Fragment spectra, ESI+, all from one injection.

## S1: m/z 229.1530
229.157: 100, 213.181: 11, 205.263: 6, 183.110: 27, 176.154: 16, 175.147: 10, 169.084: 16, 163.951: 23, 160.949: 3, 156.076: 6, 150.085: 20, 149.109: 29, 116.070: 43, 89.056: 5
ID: Precursor loses C2H6O to 183.110. By mass alone: 116.070 C5H10NO2+. RT = 1.0 min

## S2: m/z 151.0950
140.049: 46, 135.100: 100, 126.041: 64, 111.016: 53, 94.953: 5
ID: Tentative composition C6H15O4+. A better scan would help confirm this. RT = 1.1 min

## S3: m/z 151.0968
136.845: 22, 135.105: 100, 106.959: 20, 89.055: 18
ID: Tentative composition C6H15O4+. A better scan would help confirm this. Some main peaks are unassigned, so the spectrum may be mixed. RT = 1.1 min

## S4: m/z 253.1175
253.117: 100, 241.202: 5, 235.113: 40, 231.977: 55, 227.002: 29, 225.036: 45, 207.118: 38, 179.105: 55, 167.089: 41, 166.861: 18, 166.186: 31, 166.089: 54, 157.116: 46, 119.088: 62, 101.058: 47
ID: Tentative composition C12H17N2O4+. A better scan would help confirm this. Some main peaks are unassigned, so the spectrum may be mixed. RT = 1.2 min

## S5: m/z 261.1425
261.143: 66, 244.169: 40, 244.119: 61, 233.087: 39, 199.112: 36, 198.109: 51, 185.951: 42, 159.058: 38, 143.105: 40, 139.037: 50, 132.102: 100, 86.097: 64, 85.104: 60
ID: Composition C11H21N2O5+; not identified further. A better scan would help confirm this. Some main peaks are unassigned, so the spectrum may be mixed. RT = 1.4 min

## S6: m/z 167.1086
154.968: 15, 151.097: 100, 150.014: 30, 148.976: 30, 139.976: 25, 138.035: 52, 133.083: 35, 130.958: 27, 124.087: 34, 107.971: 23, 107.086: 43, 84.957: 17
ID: Precursor loses C2H4O2 to 107.086. By mass alone: 107.086 C8H11+. RT = 1.4 min

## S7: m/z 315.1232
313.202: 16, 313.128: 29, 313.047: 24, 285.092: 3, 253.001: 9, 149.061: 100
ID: Tentative composition C18H19O5+. This ion alone may not settle the call. (p = 0.73). RT = 1.5 min.
Peak formulas, by exact mass: 149.061: C9H9O2+

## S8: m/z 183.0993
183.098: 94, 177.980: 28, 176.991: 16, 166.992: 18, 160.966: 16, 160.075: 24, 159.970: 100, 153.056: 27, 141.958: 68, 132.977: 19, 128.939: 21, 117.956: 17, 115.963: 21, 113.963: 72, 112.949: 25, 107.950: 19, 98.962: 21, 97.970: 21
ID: Reads as inorganic or metal-containing ion. A better scan would help confirm this. (p = 0.78). RT = 1.5 min

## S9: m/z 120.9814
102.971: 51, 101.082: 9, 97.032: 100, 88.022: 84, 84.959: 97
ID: Reads as inorganic or metal-containing ion. A better scan would help confirm this. (p = 0.77). RT = 1.6 min

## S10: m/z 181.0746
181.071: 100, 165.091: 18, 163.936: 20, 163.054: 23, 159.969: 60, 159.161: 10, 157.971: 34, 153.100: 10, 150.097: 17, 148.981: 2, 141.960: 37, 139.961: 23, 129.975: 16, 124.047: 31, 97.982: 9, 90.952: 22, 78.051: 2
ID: Reads as inorganic or metal-containing ion. A better scan would help confirm this. (p = 0.78). RT = 1.7 min

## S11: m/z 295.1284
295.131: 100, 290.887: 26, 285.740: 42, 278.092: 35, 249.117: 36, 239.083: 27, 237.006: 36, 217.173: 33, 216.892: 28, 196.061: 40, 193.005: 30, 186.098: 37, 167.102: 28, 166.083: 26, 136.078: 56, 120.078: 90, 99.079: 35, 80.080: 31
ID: Tentative composition C14H19N2O5+. A better scan would help confirm this. RT = 2.1 min

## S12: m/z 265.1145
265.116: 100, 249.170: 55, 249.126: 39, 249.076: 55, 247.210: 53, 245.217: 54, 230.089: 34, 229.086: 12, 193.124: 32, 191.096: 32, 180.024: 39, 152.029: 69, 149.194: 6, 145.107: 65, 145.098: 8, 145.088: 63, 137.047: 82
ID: Composition C11H18N2NaO4+; not identified further. This ion alone may not settle the call. Some main peaks are unassigned, so the spectrum may be mixed. RT = 2.5 min

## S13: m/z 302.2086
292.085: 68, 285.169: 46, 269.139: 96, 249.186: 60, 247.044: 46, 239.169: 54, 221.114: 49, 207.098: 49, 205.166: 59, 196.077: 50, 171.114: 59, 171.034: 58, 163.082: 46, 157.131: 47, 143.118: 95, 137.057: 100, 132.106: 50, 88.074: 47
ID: Tentative composition C14H28N3O4+. This spectrum alone may not be enough to confirm it. Some main peaks are unassigned, so the spectrum may be mixed. RT = 2.7 min

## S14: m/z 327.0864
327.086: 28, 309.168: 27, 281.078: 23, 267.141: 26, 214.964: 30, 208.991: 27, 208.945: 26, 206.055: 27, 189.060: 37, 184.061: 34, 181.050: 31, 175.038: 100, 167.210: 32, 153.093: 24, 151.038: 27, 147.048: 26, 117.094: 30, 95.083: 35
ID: Tentative composition C18H15O6+. Some main peaks are unassigned, so the spectrum may be mixed. RT = 2.7 min

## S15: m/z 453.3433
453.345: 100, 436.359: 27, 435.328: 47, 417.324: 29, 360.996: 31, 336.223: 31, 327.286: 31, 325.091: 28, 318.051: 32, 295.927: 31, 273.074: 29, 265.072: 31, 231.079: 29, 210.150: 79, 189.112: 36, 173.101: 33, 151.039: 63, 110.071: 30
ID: Precursor loses 2 H2O to 417.324. RT = 3.0 min

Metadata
Organism or sample type: Homo sapiens
Instrument: maXis
Study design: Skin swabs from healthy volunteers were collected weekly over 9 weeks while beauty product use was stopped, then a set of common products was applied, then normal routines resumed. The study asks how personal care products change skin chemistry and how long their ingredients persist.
This injection: material: skin swab, Foot; time: week 9; method: C18 positive ESI, maXis Q-TOF; clinical group: healthy; treatment: personal products resumed
Title: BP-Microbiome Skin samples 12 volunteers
